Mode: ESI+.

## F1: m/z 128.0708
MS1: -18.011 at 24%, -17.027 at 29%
- 61.265:88
- 65.535:95
- 82.065:647 (C5H8N+)
- 100.076:112 (C5H10NO+)
- 113.213:95
- 123.368:99
- 128.071:1000 (C6H10NO2+ precursor)
-> The ion is C6H10NO2+. This scan alone may not settle the call. Estimated probability 0.96. Observed at 14.6 min. CE 30.

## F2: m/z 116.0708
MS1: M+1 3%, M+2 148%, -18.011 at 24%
- 70.065:1000 (C4H8N+)
- 116.071:269 (C5H10NO2+ precursor)
-> Likely formula C5H9NO2 ([M+H]+, ion C5H10NO2+). Likely class: Carboxylic acids and derivatives. This scan alone may not settle the call. Estimated probability 0.73. Observed at 14.7 min. CE 30.
Chance of each structure for C5H9NO2 [M+H]+: 0.32 Proline, O=C(O)C1CCCN1; 0.68 something else

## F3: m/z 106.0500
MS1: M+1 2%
- 58.864:20
- 60.045:1000 (C2H6NO+)
- 64.927:123
- 77.236:21
- 88.039:174 (C3H6NO2+)
-> [M+H]+ of C3H7NO3; best candidate, uncertain: SERINE, NC(CO)C(=O)O. Likely class: Carboxylic acids and derivatives. Estimated probability 0.62. Observed at 14.7 min. CE 30.
Chance of each structure for C3H7NO3 [M+H]+: 0.62 SERINE, NC(CO)C(=O)O; 0.38 something else

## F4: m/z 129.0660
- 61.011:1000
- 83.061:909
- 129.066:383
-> Likely formula C5H8N2O2 ([M+H]+, ion C5H9N2O2+). The spectrum may be mixed. Observed at 14.8 min. CE 30.

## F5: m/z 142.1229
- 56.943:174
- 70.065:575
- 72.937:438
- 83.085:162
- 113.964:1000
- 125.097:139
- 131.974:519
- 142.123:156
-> The ion is C8H16NO+. Possibly formed in the source. Some main peaks are unassigned, so the spectrum may be mixed. The spectrum may be mixed. Observed at 14.7 min. CE 30.

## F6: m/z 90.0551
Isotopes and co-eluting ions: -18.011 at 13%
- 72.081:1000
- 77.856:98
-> The ion is C3H8NO2+. This scan alone may not settle the call. Some main peaks are unassigned, so the spectrum may be mixed. Observed at 14.7 min. CE 30.

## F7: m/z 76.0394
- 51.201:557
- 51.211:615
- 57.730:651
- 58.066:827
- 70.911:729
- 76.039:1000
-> Best ion formula, uncertain: C2H6NO2+. This scan alone may not settle the call. Some main peaks are unassigned, so the spectrum may be mixed. Observed at 14.7 min. CE 30.

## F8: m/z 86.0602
- 58.065:183 (C3H8N+)
- 68.050:30 (C4H6N+)
- 69.034:113 (C4H5O+)
- 69.070:35
- 78.966:27
- 86.060:1000 (C4H8NO+ precursor)
-> The ion is C4H8NO+. This scan alone may not settle the call. Estimated probability 0.98. Observed at 14.8 min. CE 30.

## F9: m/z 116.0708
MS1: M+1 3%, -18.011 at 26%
- 70.065:1000 (C4H8N+)
- 116.071:220 (C5H10NO2+ precursor)
-> Likely formula C5H9NO2 ([M+H]+, ion C5H10NO2+). Likely class: Carboxylic acids and derivatives. This scan alone may not settle the call. Estimated probability 0.73. Observed at 14.8 min. CE 30.
Chance of each structure for C5H9NO2 [M+H]+: 0.32 Proline, O=C(O)C1CCCN1; 0.68 something else

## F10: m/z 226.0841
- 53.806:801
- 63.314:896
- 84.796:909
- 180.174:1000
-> The ion is C9H17KNO3+. This ion alone may not settle the call. Observed at 14.6 min. CE 30.

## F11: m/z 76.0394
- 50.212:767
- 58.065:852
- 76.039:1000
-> Best ion formula, uncertain: C2H6NO2+. This scan alone may not settle the call. Some main peaks are unassigned, so the spectrum may be mixed. Observed at 14.6 min. CE 30.

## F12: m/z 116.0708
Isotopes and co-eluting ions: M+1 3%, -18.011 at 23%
- 70.065:1000 (C4H8N+)
- 116.071:214 (C5H10NO2+ precursor)
-> Likely formula C5H9NO2 ([M+H]+, ion C5H10NO2+). Likely class: Carboxylic acids and derivatives. This scan alone may not settle the call. Estimated probability 0.73. Observed at 14.6 min. CE 30.
Chance of each structure for C5H9NO2 [M+H]+: 0.32 Proline, O=C(O)C1CCCN1; 0.68 something else

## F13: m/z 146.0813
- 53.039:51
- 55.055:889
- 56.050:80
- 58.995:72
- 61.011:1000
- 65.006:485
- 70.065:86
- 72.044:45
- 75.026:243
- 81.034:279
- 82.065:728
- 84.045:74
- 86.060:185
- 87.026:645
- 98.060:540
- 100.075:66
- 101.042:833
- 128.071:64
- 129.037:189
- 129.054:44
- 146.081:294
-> The ion is C6H12NO3+. The spectrum may be mixed. Observed at 14.8 min. CE 30.

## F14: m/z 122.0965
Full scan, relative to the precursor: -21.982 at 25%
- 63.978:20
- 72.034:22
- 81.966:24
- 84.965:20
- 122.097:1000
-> Best ion formula, uncertain: C8H12N+. Observed at 14.8 min. CE 30.

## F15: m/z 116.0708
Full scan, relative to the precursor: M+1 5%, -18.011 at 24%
- 70.065:1000 (C4H8N+)
- 116.071:235 (C5H10NO2+ precursor)
-> Likely formula C5H9NO2 ([M+H]+, ion C5H10NO2+). Likely class: Carboxylic acids and derivatives. This scan alone may not settle the call. Estimated probability 0.73. Observed at 14.7 min. CE 30.
Chance of each structure for C5H9NO2 [M+H]+: 0.32 Proline, O=C(O)C1CCCN1; 0.68 something else

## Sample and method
Organism or sample type: Arabidopsis thaliana
Acquired on: Thermo Q Exactive HF hybrid Orbitrap
This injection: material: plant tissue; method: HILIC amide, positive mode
Project: Arabidopsis Nit1 knockout metabolomics
